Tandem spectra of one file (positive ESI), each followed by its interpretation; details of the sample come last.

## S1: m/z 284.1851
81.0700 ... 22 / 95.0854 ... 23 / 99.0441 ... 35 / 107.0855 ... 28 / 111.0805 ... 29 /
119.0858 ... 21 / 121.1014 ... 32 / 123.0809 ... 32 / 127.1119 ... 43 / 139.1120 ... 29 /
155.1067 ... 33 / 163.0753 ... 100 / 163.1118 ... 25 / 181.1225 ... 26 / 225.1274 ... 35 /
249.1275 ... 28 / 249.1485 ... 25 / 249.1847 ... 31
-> Likely formula C15H22O4 ([M+NH4]+, ion C15H26NO4+). Class: Benzene and substituted derivatives. It comes off at 224 s.
Annotated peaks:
81.0700: C6H9+
95.0854: C7H11+ (C8H15NO4 lost)
99.0441: C5H7O2+ (C10H19NO2 lost)
107.0855: C8H11+ (C7H15NO4 lost)
111.0805: C7H11O+ (C8H15NO3 lost)
119.0858: C9H11+ (C6H15NO4 lost)
121.1014: C9H13+ (C6H13NO4 lost)
123.0809: C8H11O+ (C7H15NO3 lost)
127.1119: C8H15O+ (C7H11NO3 lost)
139.1120: C9H15O+ (C6H11NO3 lost)
155.1067: C9H15O2+ (C6H11NO2 lost)
163.1118: C11H15O+ (C4H11NO3 lost)
181.1225: C11H17O2+ (C4H9NO2 lost)
249.1485: C15H21O3+ (H2O + NH3 lost)

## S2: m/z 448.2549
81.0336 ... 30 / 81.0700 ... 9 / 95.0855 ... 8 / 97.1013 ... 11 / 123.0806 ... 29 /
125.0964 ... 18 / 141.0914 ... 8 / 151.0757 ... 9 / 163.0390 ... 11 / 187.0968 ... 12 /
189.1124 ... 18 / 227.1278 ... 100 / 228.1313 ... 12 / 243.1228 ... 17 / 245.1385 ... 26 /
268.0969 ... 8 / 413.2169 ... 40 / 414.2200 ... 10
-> Tentative composition C21H38NO9+. It comes off at 233 s.
Annotated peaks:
81.0336: C5H5O+
81.0700: C6H9+
95.0855: C7H11+
97.1013: C7H13+
123.0806: C8H11O+
125.0964: C8H13O+
141.0914: C8H13O2+
151.0757: C9H11O2+
163.0390: C9H7O3+
187.0968: C9H15O4+
189.1124: C9H17O4+
227.1278: C12H19O4+
243.1228: C12H19O5+
245.1385: C12H21O5+
413.2169: C21H33O8+ (H2O + NH3 lost)

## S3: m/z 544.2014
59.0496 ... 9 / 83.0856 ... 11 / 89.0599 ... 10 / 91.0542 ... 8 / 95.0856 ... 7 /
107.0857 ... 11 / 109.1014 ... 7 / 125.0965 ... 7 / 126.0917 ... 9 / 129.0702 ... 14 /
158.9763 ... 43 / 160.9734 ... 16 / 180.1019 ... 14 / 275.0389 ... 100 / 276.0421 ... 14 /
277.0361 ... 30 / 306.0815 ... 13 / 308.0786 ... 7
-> By mass alone: 129.0702 C10H9+, 126.0917 C7H12NO+, 125.0965 C8H13O+, 109.1014 C8H13+, 107.0857 C8H11+, 95.0856 C7H11+, 91.0542 C7H7+, 89.0599 C4H9O2+, 83.0856 C6H11+, 59.0496 C3H7O+. No confident formula. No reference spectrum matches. It comes off at 237 s.

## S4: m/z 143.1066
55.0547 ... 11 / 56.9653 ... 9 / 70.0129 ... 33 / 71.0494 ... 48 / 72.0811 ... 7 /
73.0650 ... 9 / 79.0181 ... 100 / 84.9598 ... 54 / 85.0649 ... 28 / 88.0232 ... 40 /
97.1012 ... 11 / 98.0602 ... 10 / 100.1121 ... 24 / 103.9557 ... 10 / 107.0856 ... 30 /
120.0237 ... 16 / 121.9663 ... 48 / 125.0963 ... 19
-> Tentative composition C8H15O2+. Some main peaks are unassigned, so the spectrum may be mixed. It comes off at 231 s.

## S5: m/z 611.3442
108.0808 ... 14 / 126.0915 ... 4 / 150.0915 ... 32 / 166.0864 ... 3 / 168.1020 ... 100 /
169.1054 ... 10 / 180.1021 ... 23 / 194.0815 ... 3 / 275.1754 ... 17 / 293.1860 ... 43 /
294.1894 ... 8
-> Tentative composition C33H47N4O7+. Class: Tetrapyrroles and derivatives. It comes off at 235 s.
Annotated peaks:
108.0808: C7H10N+
126.0915: C7H12NO+
150.0915: C9H12NO+
168.1020: C9H14NO2+
180.1021: C10H14NO2+
275.1754: C16H23N2O2+
293.1860: C16H25N2O3+

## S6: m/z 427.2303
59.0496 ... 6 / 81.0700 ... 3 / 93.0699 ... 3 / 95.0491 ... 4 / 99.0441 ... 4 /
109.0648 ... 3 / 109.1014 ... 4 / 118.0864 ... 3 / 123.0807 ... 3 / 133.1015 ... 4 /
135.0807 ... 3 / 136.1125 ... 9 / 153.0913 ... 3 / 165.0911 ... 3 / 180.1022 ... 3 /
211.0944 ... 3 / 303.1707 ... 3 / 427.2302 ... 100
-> Likely formula C20H36O8 ([M+Na]+, ion C20H36NaO8+). A better scan would help confirm this. It comes off at 235 s.
Annotated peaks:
59.0496: C3H7O+
81.0700: C6H9+
93.0699: C7H9+
95.0491: C6H7O+
99.0441: C5H7O2+
109.0648: C7H9O+
109.1014: C8H13+
123.0807: C8H11O+
133.1015: C10H13+
135.0807: C9H11O+
153.0913: C9H13O2+
165.0911: C10H13O2+
211.0944: C9H16NaO4+
427.2302: C20H36NaO8+ (precursor)

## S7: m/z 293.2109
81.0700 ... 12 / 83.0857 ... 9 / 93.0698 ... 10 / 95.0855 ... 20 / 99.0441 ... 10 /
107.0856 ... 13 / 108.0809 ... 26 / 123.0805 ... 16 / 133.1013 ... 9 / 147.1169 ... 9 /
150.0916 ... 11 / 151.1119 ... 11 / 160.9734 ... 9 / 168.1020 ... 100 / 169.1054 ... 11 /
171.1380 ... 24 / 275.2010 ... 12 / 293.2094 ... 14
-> Likely formula C18H28O3 ([M+H]+, ion C18H29O3+). Some main peaks are unassigned, so the spectrum may be mixed. It comes off at 237 s.

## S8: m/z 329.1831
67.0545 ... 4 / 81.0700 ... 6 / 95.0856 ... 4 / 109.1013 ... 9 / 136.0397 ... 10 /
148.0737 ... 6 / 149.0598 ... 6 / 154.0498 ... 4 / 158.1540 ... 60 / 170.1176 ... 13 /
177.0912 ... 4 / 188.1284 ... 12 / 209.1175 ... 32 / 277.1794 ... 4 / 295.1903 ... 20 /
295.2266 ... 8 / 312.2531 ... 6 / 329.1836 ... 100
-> Tentative composition C17H26N2NaO3+. A better scan would help confirm this. It comes off at 220 s.
Annotated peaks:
67.0545: C5H7+
81.0700: C6H9+
95.0856: C7H11+
109.1013: C8H13+
136.0397: C7H6NO2+ (C10H20NNaO lost)
148.0737: C7H11NNaO+ (C10H15NO2 lost)
149.0598: C9H9O2+ (C8H17N2NaO lost)
154.0498: C7H8NO3+ (C10H18NNa lost)
158.1540: C9H20NO+ (C8H6NNaO2 lost)
170.1176: C9H16NO2+ (C8H10NNaO lost)
177.0912: C11H13O2+ (C6H13N2NaO lost)
188.1284: C9H18NO3+ (C8H8NNa lost)
209.1175: C12H17O3+ (C5H9N2Na lost)
277.1794: C17H25O3+ (HN2Na lost)
329.1836: C17H26N2NaO3+ (precursor)

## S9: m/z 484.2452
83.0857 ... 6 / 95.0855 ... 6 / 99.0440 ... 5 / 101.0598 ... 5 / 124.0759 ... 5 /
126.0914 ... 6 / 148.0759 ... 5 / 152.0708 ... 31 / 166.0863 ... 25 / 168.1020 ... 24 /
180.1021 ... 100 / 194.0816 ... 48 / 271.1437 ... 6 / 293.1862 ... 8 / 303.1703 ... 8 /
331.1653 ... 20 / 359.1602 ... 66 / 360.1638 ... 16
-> Likely formula C26H33N3O6 ([M+H]+, ion C26H34N3O6+). Class: Tetrapyrroles and derivatives. It comes off at 225 s.
Annotated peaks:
83.0857: C6H11+
95.0855: C7H11+
99.0440: C5H7O2+
101.0598: C5H9O2+
124.0759: C7H10NO+
126.0914: C7H12NO+
148.0759: C9H10NO+
152.0708: C8H10NO2+
166.0863: C9H12NO2+
168.1020: C9H14NO2+
180.1021: C10H14NO2+
194.0816: C10H12NO3+
271.1437: C16H19N2O2+
293.1862: C16H25N2O3+ (C10H9NO3 lost)
303.1703: C17H23N2O3+ (C9H11NO3 lost)
331.1653: C18H23N2O4+ (C8H11NO2 lost)
359.1602: C19H23N2O5+ (C7H11NO lost)

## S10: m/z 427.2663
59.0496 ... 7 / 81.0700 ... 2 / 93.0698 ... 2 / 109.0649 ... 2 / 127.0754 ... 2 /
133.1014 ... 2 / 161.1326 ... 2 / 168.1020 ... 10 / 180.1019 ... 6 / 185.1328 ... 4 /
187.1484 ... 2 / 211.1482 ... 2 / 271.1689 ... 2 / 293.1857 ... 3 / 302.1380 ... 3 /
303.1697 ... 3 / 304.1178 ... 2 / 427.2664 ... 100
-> Composition C21H40NaO7+; not identified further. Class: Fatty Acyls. This ion alone may not settle the call. It comes off at 227 s.
Annotated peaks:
59.0496: C3H7O+
81.0700: C6H9+
93.0698: C7H9+
109.0649: C7H9O+
127.0754: C7H11O2+
133.1014: C10H13+
161.1326: C12H17+
185.1328: C14H17+
187.1484: C14H19+
211.1482: C16H19+
271.1689: C18H23O2+ (C3H17NaO5 lost)
427.2664: C21H40NaO7+ (precursor)

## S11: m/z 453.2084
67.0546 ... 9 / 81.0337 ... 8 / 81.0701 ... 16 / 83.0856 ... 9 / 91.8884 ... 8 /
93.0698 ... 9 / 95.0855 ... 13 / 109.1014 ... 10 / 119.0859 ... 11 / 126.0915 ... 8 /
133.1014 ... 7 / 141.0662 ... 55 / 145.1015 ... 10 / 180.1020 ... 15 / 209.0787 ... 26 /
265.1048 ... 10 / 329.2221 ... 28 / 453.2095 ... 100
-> Tentative composition C21H34NaO9+. A better scan would help confirm this. It comes off at 232 s.
Annotated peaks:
67.0546: C5H7+
81.0337: C5H5O+
81.0701: C6H9+
83.0856: C6H11+
93.0698: C7H9+
95.0855: C7H11+
109.1014: C8H13+
119.0859: C9H11+
133.1014: C10H13+
145.1015: C11H13+
209.0787: C9H14NaO4+
265.1048: C12H18NaO5+ (C9H16O4 lost)
453.2095: C21H34NaO9+ (precursor)

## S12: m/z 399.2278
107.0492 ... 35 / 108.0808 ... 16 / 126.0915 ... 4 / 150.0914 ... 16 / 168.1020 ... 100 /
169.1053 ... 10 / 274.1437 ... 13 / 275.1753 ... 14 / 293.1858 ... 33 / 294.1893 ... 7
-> Likely formula C23H30N2O4 ([M+H]+, ion C23H31N2O4+). It comes off at 228 s.
Annotated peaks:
107.0492: C7H7O+
108.0808: C7H10N+
150.0914: C9H12NO+
168.1020: C9H14NO2+
274.1437: C16H20NO3+ (C7H11NO lost)
275.1753: C16H23N2O2+ (C7H8O2 lost)
293.1858: C16H25N2O3+ (C7H6O lost)

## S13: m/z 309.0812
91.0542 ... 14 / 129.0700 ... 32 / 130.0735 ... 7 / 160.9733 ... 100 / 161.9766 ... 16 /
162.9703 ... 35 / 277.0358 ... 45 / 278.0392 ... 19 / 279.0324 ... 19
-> By mass alone: 129.0700 C10H9+, 91.0542 C7H7+. No confident formula. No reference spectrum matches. It comes off at 234 s.

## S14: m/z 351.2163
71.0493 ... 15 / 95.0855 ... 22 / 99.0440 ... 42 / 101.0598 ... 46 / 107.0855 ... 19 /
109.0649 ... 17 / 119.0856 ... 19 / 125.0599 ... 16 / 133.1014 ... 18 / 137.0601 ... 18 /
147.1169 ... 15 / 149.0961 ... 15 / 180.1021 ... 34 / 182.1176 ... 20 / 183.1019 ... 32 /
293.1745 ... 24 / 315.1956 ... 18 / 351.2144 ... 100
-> Losses from the precursor: 2 H2O to 315.1956. By mass alone: 149.0961 C10H13O+, 147.1169 C11H15+, 137.0601 C8H9O2+, 133.1014 C10H13+, 125.0599 C7H9O2+, 119.0856 C9H11+, 109.0649 C7H9O+, 107.0855 C8H11+, 101.0598 C5H9O2+, 99.0440 C5H7O2+, 95.0855 C7H11+, 71.0493 C4H7O+. No confident formula. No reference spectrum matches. It comes off at 226 s.

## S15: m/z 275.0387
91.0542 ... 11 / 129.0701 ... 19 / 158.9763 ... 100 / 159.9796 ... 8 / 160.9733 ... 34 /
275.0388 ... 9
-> Tentative composition C16H13Cl2+. It comes off at 230 s.
Annotated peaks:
91.0542: C7H7+ (C9H6Cl2 lost)
129.0701: C10H9+ (C6H4Cl2 lost)
158.9763: C7H5Cl2+ (C9H8 lost)
275.0388: C16H13Cl2+ (precursor)

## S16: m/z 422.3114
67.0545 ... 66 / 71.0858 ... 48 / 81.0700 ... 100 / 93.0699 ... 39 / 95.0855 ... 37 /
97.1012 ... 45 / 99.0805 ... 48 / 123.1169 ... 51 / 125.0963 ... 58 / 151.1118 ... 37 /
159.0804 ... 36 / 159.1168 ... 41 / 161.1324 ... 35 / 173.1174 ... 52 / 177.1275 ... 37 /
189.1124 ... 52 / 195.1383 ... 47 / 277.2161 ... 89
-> Probably MG 18:1;O3, C21H40O7, as [M+NH4]+. It comes off at 227 s.
Annotated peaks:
67.0545: C5H7+
71.0858: C5H11+
81.0700: C6H9+
93.0699: C7H9+
95.0855: C7H11+
97.1012: C7H13+
99.0805: C6H11O+
123.1169: C9H15+
125.0963: C8H13O+
151.1118: C10H15O+
159.0804: C11H11O+
159.1168: C12H15+
161.1324: C12H17+
173.1174: C9H17O3+
177.1275: C12H17O+
189.1124: C9H17O4+
195.1383: C12H19O2+
277.2161: C18H29O2+ (C3H15NO5 lost)

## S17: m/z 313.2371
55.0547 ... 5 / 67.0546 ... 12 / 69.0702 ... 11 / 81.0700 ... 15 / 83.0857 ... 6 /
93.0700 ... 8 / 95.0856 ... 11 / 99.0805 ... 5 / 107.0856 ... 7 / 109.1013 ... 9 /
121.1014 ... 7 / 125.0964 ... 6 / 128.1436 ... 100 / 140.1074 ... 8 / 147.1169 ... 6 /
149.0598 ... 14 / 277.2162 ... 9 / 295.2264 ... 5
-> Likely formula C18H32O4 ([M+H]+, ion C18H33O4+). Some main peaks are unassigned, so the spectrum may be mixed. It comes off at 233 s.

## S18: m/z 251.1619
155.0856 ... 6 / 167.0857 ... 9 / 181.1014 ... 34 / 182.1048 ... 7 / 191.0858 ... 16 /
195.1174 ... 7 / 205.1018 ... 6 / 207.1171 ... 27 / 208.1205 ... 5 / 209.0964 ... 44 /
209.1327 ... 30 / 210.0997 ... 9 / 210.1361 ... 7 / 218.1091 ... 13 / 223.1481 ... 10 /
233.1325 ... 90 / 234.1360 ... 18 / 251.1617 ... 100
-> Tentative composition C13H24NaO3+. A better scan would help confirm this. Some main peaks are unassigned, so the spectrum may be mixed. It comes off at 223 s.

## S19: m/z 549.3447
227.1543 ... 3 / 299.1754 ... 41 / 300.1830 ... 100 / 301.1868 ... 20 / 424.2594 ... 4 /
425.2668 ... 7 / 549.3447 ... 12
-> Likely formula C32H44N4O4 ([M+H]+, ion C32H45N4O4+). Class: Tetrapyrroles and derivatives. A better scan would help confirm this. It comes off at 222 s.
Annotated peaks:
299.1754: C18H23N2O2+
300.1830: C18H24N2O2+•
424.2594: C25H34N3O3+ (C7H11NO lost)
549.3447: C32H45N4O4+ (precursor)

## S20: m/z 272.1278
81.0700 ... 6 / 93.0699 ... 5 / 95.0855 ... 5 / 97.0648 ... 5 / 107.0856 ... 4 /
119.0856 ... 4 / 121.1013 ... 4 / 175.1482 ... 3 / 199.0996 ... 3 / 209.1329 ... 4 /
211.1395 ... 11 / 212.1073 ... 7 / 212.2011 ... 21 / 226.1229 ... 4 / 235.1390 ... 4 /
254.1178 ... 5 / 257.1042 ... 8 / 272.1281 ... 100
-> Tentative composition C16H18NO3+. It comes off at 225 s.
Annotated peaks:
81.0700: C6H9+ (C10H9NO3 lost)
93.0699: C7H9+ (C9H9NO3 lost)
95.0855: C7H11+ (C9H7NO3 lost)
97.0648: C6H9O+ (C10H9NO2 lost)
107.0856: C8H11+ (C8H7NO3 lost)
119.0856: C9H11+ (C7H7NO3 lost)
121.1013: C9H13+ (C7H5NO3 lost)
199.0996: C13H13NO+•
212.1073: C14H14NO+ (C2H4O2 lost)
226.1229: C15H16NO+ (CH2O2 lost)
254.1178: C16H16NO2+ (H2O lost)
257.1042: C15H15NO3+•
272.1281: C16H18NO3+ (precursor)

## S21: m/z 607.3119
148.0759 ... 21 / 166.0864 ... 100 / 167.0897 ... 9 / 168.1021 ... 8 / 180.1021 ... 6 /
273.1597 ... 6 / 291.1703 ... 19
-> Tentative composition C33H43N4O7+. Class: Tetrapyrroles and derivatives. It comes off at 235 s.
Annotated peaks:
148.0759: C9H10NO+
166.0864: C9H12NO2+
168.1021: C9H14NO2+
180.1021: C10H14NO2+
273.1597: C16H21N2O2+
291.1703: C16H23N2O3+

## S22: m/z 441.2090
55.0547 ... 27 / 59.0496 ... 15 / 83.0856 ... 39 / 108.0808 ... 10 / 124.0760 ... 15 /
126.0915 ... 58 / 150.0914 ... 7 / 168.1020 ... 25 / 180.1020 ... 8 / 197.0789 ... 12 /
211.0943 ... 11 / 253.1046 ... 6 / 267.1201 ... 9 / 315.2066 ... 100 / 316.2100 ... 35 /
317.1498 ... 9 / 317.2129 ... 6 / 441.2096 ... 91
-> Tentative composition C20H34NaO9+. It comes off at 229 s.

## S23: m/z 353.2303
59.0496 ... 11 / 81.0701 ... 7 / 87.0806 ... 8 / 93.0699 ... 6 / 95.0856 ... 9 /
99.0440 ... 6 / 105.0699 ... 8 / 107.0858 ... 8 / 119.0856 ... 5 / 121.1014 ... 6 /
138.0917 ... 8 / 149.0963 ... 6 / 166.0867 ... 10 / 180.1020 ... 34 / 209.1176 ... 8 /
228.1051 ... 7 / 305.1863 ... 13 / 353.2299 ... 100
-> Likely formula C18H34O5 ([M+Na]+, ion C18H34NaO5+). It comes off at 237 s.
Annotated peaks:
59.0496: C3H7O+
81.0701: C6H9+
87.0806: C5H11O+
93.0699: C7H9+
95.0856: C7H11+
99.0440: C5H7O2+
105.0699: C8H9+
107.0858: C8H11+
119.0856: C9H11+
121.1014: C9H13+
149.0963: C10H13O+
353.2299: C18H34NaO5+ (precursor)

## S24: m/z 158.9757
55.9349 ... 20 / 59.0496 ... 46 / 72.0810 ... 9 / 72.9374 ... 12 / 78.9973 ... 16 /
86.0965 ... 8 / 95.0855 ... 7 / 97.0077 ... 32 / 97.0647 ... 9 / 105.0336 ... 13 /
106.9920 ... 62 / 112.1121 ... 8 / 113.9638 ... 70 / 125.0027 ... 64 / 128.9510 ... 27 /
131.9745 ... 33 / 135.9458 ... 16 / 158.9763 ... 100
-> No confident formula. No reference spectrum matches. It comes off at 236 s.

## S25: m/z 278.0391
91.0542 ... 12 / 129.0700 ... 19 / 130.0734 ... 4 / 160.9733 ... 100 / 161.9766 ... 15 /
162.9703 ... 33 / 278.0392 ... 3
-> Reads as inorganic or metal-containing ion. It comes off at 230 s.

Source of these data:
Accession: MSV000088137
